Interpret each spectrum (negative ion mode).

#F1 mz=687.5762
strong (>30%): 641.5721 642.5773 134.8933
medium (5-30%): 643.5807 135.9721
Likely inorganic or metal-containing ion. Confidence 0.80. Elutes at 10.3 min.

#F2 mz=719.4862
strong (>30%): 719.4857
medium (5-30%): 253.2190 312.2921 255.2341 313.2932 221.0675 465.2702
The ion is C38H72O10P-. This scan alone may not settle the call. Elutes at 10.3 min.

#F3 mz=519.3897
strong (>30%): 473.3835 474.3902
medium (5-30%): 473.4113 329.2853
The ion is C28H55O8-. This scan alone may not settle the call. Confidence 0.92. Elutes at 10.3 min.
Peak assignments: 473.3835: C27H53O6-

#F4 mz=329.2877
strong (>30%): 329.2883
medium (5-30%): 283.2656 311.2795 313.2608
Tentative composition C20H41OS-. This scan alone may not settle the call. Elutes at 10.3 min.

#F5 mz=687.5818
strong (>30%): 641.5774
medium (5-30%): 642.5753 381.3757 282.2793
Tentative composition C40H79O8-. This scan alone may not settle the call. Elutes at 10.3 min.

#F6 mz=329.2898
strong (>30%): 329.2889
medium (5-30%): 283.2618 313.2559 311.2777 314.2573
Tentative composition C20H41OS-. This scan alone may not settle the call. Elutes at 10.3 min.

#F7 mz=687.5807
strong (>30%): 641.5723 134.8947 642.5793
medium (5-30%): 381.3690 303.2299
Tentative composition C40H79O8-. This scan alone may not settle the call. Confidence 0.72. Elutes at 10.4 min.
Peak assignments: 641.5723: C39H77O6-

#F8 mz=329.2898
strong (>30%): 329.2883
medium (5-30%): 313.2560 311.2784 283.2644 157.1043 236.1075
Tentative composition C20H41OS-. This scan alone may not settle the call. Confidence 0.70. Elutes at 10.4 min.
Peak assignments: 329.2883: C20H41OS- precursor | 313.2560: C19H37OS- | 311.2784: C20H39S-

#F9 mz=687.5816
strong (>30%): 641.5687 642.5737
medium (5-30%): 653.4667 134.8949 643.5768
Likely inorganic or metal-containing ion. Confidence 0.80. Elutes at 10.4 min.

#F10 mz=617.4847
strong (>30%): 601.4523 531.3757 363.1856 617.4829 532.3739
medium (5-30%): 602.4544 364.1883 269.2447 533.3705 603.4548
Formula candidates: C44H61N2-, score 0.12. Elutes at 10.4 min.

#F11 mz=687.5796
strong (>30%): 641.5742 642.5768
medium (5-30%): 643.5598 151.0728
Tentative composition C40H79O8-. This scan alone may not settle the call. Confidence 0.82. Elutes at 10.5 min.
Peak assignments: 641.5742: C39H77O6-

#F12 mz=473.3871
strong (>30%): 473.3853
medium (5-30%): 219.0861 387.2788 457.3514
Tentative composition C27H53O6-. This scan alone may not settle the call. Elutes at 10.5 min.

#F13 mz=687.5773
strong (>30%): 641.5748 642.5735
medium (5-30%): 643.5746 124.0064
Likely inorganic or metal-containing ion. Confidence 0.80. Elutes at 10.5 min.

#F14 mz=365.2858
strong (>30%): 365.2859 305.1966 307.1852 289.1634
Tentative composition C26H37O-. This ion alone may not settle the call. Some main peaks are unassigned, so the spectrum may be mixed. Elutes at 10.5 min.

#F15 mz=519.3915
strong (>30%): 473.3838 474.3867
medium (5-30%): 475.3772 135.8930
The ion is C28H55O8-. This scan alone may not settle the call. Confidence 0.96. Elutes at 10.5 min.
Peak assignments: 473.3838: C27H53O6-

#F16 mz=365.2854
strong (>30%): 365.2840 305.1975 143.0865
Tentative composition C26H37O-. This ion alone may not settle the call. Elutes at 10.5 min.

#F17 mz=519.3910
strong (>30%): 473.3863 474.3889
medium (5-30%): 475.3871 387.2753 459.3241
The ion is C28H55O8-. This scan alone may not settle the call. Confidence 0.96. Elutes at 10.5 min.
Peak assignments: 473.3863: C27H53O6- | 387.2753: C21H39O6-

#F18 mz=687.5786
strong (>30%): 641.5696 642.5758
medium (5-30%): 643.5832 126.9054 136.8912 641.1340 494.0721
Likely inorganic or metal-containing ion. Confidence 0.80. Elutes at 10.5 min.

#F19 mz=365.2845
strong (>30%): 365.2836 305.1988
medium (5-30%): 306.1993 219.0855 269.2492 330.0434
Tentative composition C26H37O-. This ion alone may not settle the call. Elutes at 10.6 min.

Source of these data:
Organism or sample type: Asparagopsis taxiformis
Instrument: Bruker timsTOF
Study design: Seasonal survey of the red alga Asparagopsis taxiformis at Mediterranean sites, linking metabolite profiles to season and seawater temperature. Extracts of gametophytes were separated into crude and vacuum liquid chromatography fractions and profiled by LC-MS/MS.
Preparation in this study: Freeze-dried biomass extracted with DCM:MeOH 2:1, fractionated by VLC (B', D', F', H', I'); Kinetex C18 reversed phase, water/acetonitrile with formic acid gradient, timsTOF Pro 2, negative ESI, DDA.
Extract: crude extract
Sampling year: 2021
Material: gametophyte thalli
Time: Summer
Project: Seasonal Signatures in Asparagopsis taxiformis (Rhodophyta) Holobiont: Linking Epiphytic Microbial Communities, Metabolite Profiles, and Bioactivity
